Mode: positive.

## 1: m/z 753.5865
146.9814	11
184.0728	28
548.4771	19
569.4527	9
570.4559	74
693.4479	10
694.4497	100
Ion formula probably C43H82N2O6P+. tR 5.6 min.

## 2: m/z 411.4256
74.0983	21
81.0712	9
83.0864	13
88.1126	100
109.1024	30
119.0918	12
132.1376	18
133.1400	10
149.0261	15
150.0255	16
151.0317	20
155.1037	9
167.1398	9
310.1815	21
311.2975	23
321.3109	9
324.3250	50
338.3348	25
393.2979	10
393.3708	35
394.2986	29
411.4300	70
By mass alone: 132.1376 C7H18NO+, 88.1126 C5H14N+, 83.0864 C6H11+. No confident formula. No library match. tR 4.5 min.

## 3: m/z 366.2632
88.1130	100	C5H14N+
279.0912	3
366.2630	24	C21H36NO4+ (precursor)
Ion formula probably C21H36NO4+. (p = 0.85). tR 5.4 min.

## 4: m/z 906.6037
184.0732	14	C5H15NO4P+
629.5476	92	C41H73O4+
732.5522	27	C40H79NO8P+
806.5659	100
807.5640	3
808.5765	2
862.5294	3
889.5854	10	C47H86O13P+ (NH3 lost)
Ion formula C47H89NO13P+; adduct and structure open. (p = 0.96). tR 6.1 min.

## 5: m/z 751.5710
568.5053	17	C36H67NNaO2+
692.4979	26	C38H72NNaO6P+ (C3H9N lost)
751.5725	100	C41H81N2NaO6P+ (precursor)
[M+Na]+ of SM 36:2;O2, C41H81N2O6P. (p = 0.96). tR 6.1 min.

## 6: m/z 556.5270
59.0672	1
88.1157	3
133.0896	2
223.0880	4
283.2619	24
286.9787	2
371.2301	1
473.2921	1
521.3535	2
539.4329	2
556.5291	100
Ranked ion formulas (unconfirmed): C34H70NO4+ (38% of fragment height). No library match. tR 5.0 min.

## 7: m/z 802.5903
184.0730	16	C5H15NO4P+
784.5822	100	C44H83NO8P+ (H2O lost)
802.5922	46	C44H85NO9P+ (precursor)
Ion C44H85NO9P+, likely [M+H]+ of C44H84NO9P; structure open. Class: Glycerophospholipids. (p = 0.79). tR 4.9 min.

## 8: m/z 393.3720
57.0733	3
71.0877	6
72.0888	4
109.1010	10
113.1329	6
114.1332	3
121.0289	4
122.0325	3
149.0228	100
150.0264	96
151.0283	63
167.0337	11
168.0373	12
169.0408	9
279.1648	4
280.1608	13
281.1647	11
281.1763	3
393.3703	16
Ion formula probably C26H49O2+. Another ion of the same compound would help confirm this. Some main peaks are unassigned, so the spectrum may be mixed. tR 4.6 min.

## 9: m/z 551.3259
251.0443	3
327.0784	25	C18H16O4P+
379.4146	3
383.1401	40	C22H24O4P+
439.2036	90	C26H32O4P+
495.2645	55	C30H40O4P+ (C4H8 lost)
549.5695	3
551.3292	100	C34H48O4P+ (precursor)
Tentatively bis(2,4-ditert-butylphenyl) phenyl phosphate, CC(C)(C)c1ccc(OP(=O)(Oc2ccccc2)Oc2ccc(C(C)(C)C)cc2C(C)(C)C)c(C(C)(C)C)c1 (C34H47O4P, [M+H]+). Class: Organic phosphoric acids and derivatives. (p = 0.55). tR 5.6 min.
Possible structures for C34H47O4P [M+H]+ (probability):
  bis(2,4-ditert-butylphenyl) phenyl phosphate, CC(C)(C)c1ccc(OP(=O)(Oc2ccccc2)Oc2ccc(C(C)(C)C)cc2C(C)(C)C)c(C(C)(C)C)c1: 0.55
  something else: 0.45

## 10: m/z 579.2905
301.1405	100	C16H22NaO4+
562.4824	4
579.2900	16	C32H44NaO8+ (precursor)
Ion formula probably C32H44NaO8+. This scan alone may not settle the call. (p = 0.76). tR 5.1 min.

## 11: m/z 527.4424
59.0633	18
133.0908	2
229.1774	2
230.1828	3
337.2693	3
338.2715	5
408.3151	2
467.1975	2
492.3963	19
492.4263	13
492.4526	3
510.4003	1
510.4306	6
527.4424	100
Ion formula C30H59N2O5+; adduct and structure open. Another ion of the same compound would help confirm this. tR 5.8 min.

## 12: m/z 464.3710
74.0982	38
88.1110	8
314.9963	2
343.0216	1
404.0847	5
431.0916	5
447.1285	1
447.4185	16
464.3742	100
Ion formula probably C28H50NO4+. This scan alone may not settle the call. tR 5.0 min.

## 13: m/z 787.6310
184.0732	41	C5H15NO4P+
185.0736	4
478.3266	3
604.5280	3
727.5763	6	C41H80N2O6P+ (C3H8O lost)
728.5017	2
729.5900	100	C41H82N2O6P+ (C3H6O lost)
770.5644	4
Probably SM 39:2;O3, C44H87N2O7P, as [M+H]+. (p = 0.72). tR 6.1 min.

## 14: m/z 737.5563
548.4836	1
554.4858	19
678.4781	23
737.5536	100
Ion formula C40H79N2NaO6P+; adduct and structure open. tR 5.7 min.

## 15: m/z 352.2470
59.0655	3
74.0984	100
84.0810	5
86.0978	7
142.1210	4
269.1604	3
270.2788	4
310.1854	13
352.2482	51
Ion formula probably C20H34NO4+. The call may need more than this one scan. tR 5.1 min.

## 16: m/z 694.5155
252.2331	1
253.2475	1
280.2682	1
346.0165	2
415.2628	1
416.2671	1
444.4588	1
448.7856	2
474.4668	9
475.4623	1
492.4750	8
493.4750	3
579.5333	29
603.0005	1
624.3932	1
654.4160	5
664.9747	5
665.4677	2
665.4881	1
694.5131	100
Ranked ion formulas (unconfirmed): C40H73NO6P+ (64% of fragment height). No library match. tR 5.1 min.

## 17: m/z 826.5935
184.0737	22	C5H15NO4P+
621.4965	2
643.4658	38
767.4626	33
768.5477	3
808.5849	100	C46H83NO8P+ (H2O lost)
809.5885	2
Tentatively the lipid PC 38:4;O (C46H84NO9P, [M+H]+). This scan alone may not settle the call. (p = 0.68). tR 5.5 min.

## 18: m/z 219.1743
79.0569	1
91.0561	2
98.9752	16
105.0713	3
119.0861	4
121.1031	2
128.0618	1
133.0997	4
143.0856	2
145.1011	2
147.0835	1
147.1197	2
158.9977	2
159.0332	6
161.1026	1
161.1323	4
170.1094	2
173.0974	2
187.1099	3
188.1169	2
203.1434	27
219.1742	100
By mass alone: 161.1323 C12H17+, 145.1011 C11H13+, 119.0861 C9H11+. No confident formula. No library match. tR 5.7 min.

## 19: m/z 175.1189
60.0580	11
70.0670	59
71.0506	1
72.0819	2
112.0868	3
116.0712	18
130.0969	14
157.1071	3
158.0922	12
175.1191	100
Ion formula probably C6H15N4O2+. The call may need more than this one scan. tR 6.0 min.

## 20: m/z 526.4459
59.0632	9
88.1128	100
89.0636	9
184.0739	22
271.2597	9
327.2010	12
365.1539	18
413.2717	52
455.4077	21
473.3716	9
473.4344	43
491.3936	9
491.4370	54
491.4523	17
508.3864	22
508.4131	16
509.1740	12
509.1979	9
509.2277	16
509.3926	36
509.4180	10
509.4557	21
Losses from the precursor: NH3 to 509.4180. By mass alone: 88.1128 C5H14N+. No confident formula. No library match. tR 4.0 min.

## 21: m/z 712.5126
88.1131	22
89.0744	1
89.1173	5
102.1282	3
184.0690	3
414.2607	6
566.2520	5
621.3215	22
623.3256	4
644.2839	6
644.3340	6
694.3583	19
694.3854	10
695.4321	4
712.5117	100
By mass alone: 102.1282 C6H16N+, 88.1131 C5H14N+. No confident formula. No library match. tR 4.7 min.

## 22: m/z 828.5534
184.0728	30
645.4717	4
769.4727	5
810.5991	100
Ion formula probably C48H79NO8P+. tR 5.5 min.

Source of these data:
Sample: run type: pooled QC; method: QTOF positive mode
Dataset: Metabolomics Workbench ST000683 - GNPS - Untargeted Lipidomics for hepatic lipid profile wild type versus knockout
